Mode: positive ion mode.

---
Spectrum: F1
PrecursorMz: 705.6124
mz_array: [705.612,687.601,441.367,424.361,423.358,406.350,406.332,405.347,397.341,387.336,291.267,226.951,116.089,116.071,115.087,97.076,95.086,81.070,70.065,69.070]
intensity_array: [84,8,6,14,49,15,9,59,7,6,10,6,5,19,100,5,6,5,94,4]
ann: ["C43H81N2O5+ precursor","C43H79N2O4+ (H2O lost)","C25H49N2O4+",null,"C25H47N2O3+",null,"C25H44NO3+","C25H45N2O2+","C23H45N2O3+","C25H43N2O+","C20H35O+",null,null,"C5H10NO2+","C5H11N2O+","C5H9N2+","C7H11+","C6H9+","C4H8N+","C5H9+"]
Result: C43H81N2O5+; most likely C43H80N2O5 as [M+H]+. No structure assigned. Elutes at 27.4 min.
Ranked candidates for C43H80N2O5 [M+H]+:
CCCCCCCCC=CCCCCCCCC(=O)OC(CCCCCCCC=CCCCCCCCC)CC(=O)NC(CCCN)C(=O)O (in silico) (0.16)
not listed (0.84)

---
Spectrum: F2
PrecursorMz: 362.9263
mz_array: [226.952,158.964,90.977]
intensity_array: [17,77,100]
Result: Probably not a sample metabolite as such: salt cluster ion, C5H5O10Na6+. Elutes at 27.4 min.

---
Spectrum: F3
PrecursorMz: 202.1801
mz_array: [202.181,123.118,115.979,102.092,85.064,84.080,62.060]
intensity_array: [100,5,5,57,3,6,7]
ann: ["C11H24NO2+ precursor","C9H15+ (C2H9NO2 lost)",null,"C5H12NO+","C5H9O+","C5H10N+ tetrahydropyridinium (piperidine type)","C2H8NO+"]
Result: Likely 4-Hydroxy-1-(2-hydroxyethyl)-2,2,6,6-tetramethylpiperidine, CC1(C)CC(O)CC(C)(C)N1CCO (C11H23NO2, [M+H]+). Elutes at 27.4 min.
Ranked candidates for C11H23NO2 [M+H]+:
4-Hydroxy-1-(2-hydroxyethyl)-2,2,6,6-tetramethylpiperidine, CC1(C)CC(O)CC(C)(C)N1CCO (0.76)
1-hydroxy-2,2,6-trimethyl-6-propylpiperidin-4-ol, CCCC1(C)CC(O)CC(C)(C)N1O (0.03)
not listed (0.21)

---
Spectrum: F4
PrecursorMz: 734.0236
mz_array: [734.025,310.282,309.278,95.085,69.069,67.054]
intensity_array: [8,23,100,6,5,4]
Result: Small ions: 95.085 C7H11+, 69.069 C5H9+. Formula: undetermined. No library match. Elutes at 26.6 min.

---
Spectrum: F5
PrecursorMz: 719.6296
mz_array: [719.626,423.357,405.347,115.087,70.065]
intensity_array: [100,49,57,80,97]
ann: ["C44H83N2O5+ precursor","C25H47N2O3+","C25H45N2O2+","C5H11N2O+","C4H8N+"]
Result: Tentative composition C44H83N2O5+. Elutes at 24.3 min.
Ranked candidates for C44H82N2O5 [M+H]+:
CCCCCC=CCC=CCCCCCCCCCC(=O)OC(CCCCCCCCCC)CCCCCCCC(=O)NC(CCCN)C(=O)O (0.06)
CCCCCC=CCC=CCCCCCCCCCCCC(=O)OC(CCCCCCCC)CCCCCCCC(=O)NC(CCCN)C(=O)O (0.04)
CCCCC=CCC=CCCCCCCCC(=O)OC(CCCCCCCCCCCCC)CCCCCCCC(=O)NC(CCCN)C(=O)O (0.04)
not listed (0.86)

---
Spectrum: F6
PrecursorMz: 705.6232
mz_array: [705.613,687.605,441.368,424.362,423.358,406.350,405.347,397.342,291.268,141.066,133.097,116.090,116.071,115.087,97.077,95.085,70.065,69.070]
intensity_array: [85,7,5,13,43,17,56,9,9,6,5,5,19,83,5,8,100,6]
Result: Small ions: 141.066 C6H9N2O2+, 116.071 C5H10NO2+, 115.087 C5H11N2O+, 97.077 C5H9N2+, 95.085 C7H11+, 70.065 C4H8N+, 69.070 C5H9+. Commonly read as 70.065 (proline immonium), though other structures fit. Formula: undetermined. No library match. Elutes at 25.4 min.

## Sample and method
Organisms in the study include: Alphaproteobacteria, Gammaproteobacteria, Epsilonproteobacteria, Rubrobacteridae
MS platform: maXis
Preparation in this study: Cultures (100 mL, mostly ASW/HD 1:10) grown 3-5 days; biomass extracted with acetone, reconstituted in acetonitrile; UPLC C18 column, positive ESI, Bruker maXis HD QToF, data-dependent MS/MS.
Sample: extract: acetone extract of biomass; method: C18 reversed phase, positive ESI, maXis QToF; material: bacterial cells
Data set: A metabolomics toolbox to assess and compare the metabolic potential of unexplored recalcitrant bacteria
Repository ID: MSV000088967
